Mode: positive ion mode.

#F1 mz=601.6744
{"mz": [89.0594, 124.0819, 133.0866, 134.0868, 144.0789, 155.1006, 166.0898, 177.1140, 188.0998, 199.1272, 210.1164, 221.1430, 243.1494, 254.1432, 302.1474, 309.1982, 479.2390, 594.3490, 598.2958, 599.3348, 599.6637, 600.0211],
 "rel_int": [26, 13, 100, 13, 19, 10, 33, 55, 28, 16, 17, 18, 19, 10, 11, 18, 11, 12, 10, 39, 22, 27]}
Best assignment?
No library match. No formula scored well. Fragments with one fitting formula: 133.0866 C6H13O3+, 89.0594 C4H9O2+. Often a marker: 133.0866 (polyethylene glycol unit), 89.0594 (polyethylene glycol unit); isomers are possible. RT = 230 s

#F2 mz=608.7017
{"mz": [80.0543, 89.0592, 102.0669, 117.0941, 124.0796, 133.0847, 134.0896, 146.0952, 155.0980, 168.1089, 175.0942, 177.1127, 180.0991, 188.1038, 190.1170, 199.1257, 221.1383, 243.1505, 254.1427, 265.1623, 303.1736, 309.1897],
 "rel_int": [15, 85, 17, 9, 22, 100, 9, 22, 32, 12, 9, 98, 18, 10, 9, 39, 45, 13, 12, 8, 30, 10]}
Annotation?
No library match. No formula scored well. Fragments with one fitting formula: 89.0592 C4H9O2+. Often a marker: 89.0592 (polyethylene glycol unit); isomers are possible. RT = 231 s

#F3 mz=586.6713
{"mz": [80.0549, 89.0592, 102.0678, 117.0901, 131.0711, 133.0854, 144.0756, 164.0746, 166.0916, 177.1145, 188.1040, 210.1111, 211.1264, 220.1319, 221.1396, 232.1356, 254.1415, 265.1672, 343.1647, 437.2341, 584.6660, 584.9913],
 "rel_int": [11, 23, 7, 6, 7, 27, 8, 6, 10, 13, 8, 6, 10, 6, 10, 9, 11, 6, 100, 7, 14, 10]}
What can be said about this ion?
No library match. No formula scored well. Fragments with one fitting formula: 131.0711 C6H11O3+, 89.0592 C4H9O2+. Often a marker: 89.0592 (polyethylene glycol unit); isomers are possible. RT = 229 s

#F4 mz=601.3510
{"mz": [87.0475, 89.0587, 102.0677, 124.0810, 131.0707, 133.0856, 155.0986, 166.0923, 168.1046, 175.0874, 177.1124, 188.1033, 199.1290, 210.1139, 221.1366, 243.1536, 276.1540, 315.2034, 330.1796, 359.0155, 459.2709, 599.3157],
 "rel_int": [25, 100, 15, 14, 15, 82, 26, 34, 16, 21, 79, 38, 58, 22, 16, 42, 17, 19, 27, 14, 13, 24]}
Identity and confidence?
Ion formula probably C38H49O6+. This spectrum alone may not be enough to confirm it. RT = 230 s

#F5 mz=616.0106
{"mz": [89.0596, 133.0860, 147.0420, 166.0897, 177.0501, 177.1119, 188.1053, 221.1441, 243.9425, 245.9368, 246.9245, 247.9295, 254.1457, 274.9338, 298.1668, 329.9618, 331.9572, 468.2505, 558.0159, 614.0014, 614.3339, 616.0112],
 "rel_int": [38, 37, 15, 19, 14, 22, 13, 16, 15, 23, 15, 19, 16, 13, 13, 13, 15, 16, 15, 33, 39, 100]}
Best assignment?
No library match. No formula scored well. Fragments with one fitting formula: 89.0596 C4H9O2+. Often a marker: 89.0596 (polyethylene glycol unit); isomers are possible. RT = 231 s

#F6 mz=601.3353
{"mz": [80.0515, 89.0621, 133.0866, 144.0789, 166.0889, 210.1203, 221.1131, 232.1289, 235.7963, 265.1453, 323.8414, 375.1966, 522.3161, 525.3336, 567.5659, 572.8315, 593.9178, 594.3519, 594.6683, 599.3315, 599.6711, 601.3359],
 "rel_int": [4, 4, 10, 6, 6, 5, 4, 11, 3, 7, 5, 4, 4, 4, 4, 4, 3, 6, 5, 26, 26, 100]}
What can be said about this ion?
Ion formula probably C32H50NaO9+. This ion alone may not settle the call. RT = 229 s

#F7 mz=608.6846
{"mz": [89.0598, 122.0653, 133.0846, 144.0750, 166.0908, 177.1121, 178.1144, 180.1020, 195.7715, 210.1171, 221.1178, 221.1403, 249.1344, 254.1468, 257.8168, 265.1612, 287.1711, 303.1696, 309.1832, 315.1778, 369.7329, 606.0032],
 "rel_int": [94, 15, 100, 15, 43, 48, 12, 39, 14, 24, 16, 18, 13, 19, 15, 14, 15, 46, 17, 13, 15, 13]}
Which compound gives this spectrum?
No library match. No formula scored well. Fragments with one fitting formula: 89.0598 C4H9O2+. Often a marker: 89.0598 (polyethylene glycol unit); isomers are possible. RT = 230 s

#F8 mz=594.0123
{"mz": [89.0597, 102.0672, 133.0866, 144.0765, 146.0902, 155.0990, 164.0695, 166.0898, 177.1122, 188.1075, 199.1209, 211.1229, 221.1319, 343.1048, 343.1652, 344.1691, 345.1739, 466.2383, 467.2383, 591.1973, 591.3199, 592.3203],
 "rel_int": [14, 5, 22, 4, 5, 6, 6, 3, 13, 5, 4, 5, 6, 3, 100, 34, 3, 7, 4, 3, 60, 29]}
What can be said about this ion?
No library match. No formula scored well. Fragments with one fitting formula: 133.0866 C6H13O3+, 89.0597 C4H9O2+. Often a marker: 133.0866 (polyethylene glycol unit); isomers are possible. RT = 230 s

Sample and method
Sample origin: Homo sapiens
Mass spectrometer: impact
Preparation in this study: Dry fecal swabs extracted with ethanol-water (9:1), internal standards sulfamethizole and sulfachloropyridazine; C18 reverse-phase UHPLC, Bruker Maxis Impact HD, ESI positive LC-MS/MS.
This injection: method: C18 reverse phase, ESI positive, Maxis Impact HD; clinical group: healthy; time: day 18; extract: ethanol-water (9:1); material: feces
Data set: Malawi Legume Study
Keywords: Stool, metabolomics
